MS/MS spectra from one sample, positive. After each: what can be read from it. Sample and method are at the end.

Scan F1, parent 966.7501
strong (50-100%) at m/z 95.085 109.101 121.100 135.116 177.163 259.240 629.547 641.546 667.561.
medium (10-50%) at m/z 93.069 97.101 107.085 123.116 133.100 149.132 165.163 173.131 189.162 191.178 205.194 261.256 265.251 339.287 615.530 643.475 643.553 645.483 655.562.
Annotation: Ion formula probably C63H100NO6+. (p = 0.87). RT = 71.4 min.
Peak assignments: 93.069 C7H9+; 95.085 C7H11+; 97.101 C7H13+; 107.085 C8H11+; 109.101 C8H13+; 121.100 C9H13+; 123.116 C9H15+; 133.100 C10H13+; 135.116 C10H15+; 149.132 C11H17+; 165.163 C12H21+; 173.131 C13H17+; 177.163 C13H21+; 189.162 C14H21+; 191.178 C14H23+; 205.194 C15H25+; 259.240 C19H31+; 261.256 C19H33+; 265.251 C18H33O+; 339.287 C21H39O3+; 615.530 C40H71O4+; 629.547 C41H73O4+; 641.546 C42H73O4+; 643.475 C39H65NO6+•; 645.483 C43H65O4+; 655.562 C43H75O4+; 667.561 C44H75O4+

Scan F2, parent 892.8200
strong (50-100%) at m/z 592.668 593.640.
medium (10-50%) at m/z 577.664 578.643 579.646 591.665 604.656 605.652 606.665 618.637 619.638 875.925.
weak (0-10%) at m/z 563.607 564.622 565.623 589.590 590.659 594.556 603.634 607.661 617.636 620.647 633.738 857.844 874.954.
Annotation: Ion formula probably C56H108NO6+. The selected precursor is its M+2 isotope peak. RT = 71.4 min

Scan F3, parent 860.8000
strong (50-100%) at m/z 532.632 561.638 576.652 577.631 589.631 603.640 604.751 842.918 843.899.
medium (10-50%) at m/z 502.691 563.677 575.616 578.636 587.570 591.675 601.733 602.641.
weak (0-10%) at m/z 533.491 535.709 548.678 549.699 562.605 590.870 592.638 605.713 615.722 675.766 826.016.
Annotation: Ion formula probably C55H106NO5+. This scan alone may not settle the call. RT = 71.5 min

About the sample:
Source: Homo sapiens
Acquired on: LTQ Orbitrap Velos
Preparation in this study: MPLEx chloroform/methanol extraction of cells; lipid (organic) phase dried and analysed by reversed-phase LC-MS/MS on LTQ Orbitrap Velos, positive mode, HSS T3 column.
Study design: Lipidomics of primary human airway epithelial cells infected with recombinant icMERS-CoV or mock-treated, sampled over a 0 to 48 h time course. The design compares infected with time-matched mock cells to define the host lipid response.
This injection: time: 48 h; treatment: icMERS-CoV infection; extract: MPLEx chloroform/methanol, lipid phase; method: lipidomics, positive mode, LC-MS/MS, LTQ Orbitrap Velos; material: primary human airway epithelial cells
Data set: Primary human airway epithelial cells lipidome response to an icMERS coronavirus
